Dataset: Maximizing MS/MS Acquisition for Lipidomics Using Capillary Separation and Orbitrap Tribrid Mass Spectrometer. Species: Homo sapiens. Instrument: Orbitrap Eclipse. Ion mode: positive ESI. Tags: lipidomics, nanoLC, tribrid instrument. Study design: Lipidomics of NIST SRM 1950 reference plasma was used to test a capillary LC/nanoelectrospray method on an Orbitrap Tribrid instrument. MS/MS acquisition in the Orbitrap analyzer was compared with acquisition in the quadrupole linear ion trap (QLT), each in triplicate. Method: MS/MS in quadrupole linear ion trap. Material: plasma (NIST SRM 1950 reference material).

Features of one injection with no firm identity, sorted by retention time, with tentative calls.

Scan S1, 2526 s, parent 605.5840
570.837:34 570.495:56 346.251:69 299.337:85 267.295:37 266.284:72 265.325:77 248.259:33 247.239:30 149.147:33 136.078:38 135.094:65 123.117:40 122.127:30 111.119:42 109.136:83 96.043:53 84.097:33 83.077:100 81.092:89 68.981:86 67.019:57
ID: No formula scored well. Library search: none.

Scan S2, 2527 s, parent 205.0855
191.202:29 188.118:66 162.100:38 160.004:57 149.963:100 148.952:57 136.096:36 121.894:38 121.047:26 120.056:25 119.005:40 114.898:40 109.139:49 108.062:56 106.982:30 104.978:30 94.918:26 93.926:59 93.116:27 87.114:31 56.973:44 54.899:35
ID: No formula scored well. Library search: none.

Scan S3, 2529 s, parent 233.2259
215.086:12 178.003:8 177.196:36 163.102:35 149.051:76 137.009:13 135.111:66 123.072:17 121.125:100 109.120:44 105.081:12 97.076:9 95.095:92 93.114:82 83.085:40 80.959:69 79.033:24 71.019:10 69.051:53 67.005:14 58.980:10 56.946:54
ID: No formula scored well. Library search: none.

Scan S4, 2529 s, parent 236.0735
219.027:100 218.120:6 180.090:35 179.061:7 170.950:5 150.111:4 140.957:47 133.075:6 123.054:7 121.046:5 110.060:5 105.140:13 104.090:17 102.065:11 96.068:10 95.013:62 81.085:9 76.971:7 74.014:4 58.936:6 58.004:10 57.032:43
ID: No formula scored well. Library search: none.

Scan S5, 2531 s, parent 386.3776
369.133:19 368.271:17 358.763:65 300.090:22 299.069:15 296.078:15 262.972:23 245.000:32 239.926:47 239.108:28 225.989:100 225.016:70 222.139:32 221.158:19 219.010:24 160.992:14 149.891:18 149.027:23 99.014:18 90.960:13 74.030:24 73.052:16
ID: No formula scored well. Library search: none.

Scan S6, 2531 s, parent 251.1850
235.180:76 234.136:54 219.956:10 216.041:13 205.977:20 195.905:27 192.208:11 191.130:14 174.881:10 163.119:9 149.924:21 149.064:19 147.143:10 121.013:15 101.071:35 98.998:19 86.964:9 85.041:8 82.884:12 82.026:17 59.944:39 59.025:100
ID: No formula scored well. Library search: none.

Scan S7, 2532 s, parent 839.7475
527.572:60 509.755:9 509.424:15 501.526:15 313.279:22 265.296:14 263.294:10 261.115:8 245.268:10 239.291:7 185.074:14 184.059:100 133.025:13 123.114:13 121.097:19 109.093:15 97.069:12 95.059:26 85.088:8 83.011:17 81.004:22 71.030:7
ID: No formula scored well. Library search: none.

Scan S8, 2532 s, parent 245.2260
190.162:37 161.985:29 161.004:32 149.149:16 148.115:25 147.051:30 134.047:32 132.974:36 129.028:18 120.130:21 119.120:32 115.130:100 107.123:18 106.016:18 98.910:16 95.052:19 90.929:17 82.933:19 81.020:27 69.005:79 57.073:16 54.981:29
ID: No formula scored well. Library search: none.

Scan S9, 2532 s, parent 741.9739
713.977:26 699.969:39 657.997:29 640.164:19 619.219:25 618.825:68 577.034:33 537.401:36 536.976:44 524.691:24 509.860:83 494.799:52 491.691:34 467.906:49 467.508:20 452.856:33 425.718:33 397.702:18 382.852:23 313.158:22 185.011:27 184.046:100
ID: Losses from the precursor: CO to 713.977. No formula scored well. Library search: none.

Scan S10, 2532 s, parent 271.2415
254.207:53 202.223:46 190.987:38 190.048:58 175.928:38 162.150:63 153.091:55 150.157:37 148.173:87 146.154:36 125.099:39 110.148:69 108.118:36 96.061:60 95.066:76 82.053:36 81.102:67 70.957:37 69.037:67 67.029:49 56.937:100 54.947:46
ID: No formula scored well. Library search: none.

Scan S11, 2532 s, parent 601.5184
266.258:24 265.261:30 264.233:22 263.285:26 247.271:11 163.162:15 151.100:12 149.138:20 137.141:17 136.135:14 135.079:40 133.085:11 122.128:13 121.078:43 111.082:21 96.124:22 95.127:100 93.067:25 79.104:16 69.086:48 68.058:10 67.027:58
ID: The ion is C39H69O4+. This scan alone may not settle the call. Much of the strong signal is not assigned to this ion.

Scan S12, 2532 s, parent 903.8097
606.609:48[C44H78+•] 605.560:56[C38H73N2O3+] 604.615:89 603.574:100 602.599:42 601.557:12 340.309:7 266.259:9 265.206:13 264.259:6 149.122:5 135.104:9 123.144:4 121.135:8 111.090:6 109.117:8 107.140:4 97.107:10 96.113:7 95.037:15[C5H5NO+•] 83.030:6 81.040:14
ID: Best ion formula, uncertain: C56H107N2O6+. Another ion of the same compound would help confirm this.

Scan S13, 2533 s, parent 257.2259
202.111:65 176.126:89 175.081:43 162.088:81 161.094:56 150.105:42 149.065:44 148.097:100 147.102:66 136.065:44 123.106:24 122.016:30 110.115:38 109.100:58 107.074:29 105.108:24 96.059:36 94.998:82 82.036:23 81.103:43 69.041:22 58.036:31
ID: Best ion formula, uncertain: C19H29+. This scan alone may not settle the call. Much of the strong signal is not assigned to this ion.

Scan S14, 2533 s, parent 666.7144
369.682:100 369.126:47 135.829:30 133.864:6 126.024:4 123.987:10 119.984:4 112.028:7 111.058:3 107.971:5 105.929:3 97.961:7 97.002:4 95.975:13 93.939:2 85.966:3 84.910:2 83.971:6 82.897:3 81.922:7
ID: Likely inorganic or metal-containing ion.

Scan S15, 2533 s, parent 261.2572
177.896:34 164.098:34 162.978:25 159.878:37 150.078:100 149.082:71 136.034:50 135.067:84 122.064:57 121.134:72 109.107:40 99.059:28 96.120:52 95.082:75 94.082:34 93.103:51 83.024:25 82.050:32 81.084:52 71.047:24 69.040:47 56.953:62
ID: No formula scored well. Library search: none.

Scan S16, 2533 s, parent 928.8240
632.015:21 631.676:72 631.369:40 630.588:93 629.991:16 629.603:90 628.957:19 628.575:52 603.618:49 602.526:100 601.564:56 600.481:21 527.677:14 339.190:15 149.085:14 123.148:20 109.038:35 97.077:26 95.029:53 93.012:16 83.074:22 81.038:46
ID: Best ion formula, uncertain: C59H108NO6+. The selected precursor is its M+2 isotope peak.

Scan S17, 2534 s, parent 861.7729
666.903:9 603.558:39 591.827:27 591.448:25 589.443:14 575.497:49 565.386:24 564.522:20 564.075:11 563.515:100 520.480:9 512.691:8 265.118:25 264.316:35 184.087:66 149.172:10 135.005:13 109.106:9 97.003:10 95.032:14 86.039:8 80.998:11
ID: Best ion formula, uncertain: C54H102NO6+. The selected precursor is its M+1 isotope peak.

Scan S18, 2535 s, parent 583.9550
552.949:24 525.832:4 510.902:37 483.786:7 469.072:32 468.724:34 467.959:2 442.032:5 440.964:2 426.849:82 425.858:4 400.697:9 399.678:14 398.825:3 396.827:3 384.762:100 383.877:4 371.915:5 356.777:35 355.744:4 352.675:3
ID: Likely inorganic or metal-containing ion.

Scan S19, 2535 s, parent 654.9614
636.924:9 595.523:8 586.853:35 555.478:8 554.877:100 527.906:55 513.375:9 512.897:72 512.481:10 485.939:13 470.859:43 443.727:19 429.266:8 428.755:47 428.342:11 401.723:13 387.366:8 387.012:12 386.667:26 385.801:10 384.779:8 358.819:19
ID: Likely inorganic or metal-containing ion.

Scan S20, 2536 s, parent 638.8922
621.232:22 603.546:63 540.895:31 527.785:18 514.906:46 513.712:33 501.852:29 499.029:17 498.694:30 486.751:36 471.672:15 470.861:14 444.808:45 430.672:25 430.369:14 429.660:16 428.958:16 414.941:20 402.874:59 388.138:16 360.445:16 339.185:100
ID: Likely inorganic or metal-containing ion.

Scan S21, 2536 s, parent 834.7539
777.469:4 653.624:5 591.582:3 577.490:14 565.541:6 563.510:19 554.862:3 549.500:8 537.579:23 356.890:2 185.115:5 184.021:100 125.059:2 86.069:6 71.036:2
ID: Best ion formula, uncertain: C52H100NO6+. Much of the strong signal is not assigned to this ion.

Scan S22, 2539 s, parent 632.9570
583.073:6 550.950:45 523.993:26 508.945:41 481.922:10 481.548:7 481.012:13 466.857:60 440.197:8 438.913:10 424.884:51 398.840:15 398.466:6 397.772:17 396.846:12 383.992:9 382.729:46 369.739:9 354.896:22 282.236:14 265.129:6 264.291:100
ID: Likely inorganic or metal-containing ion.
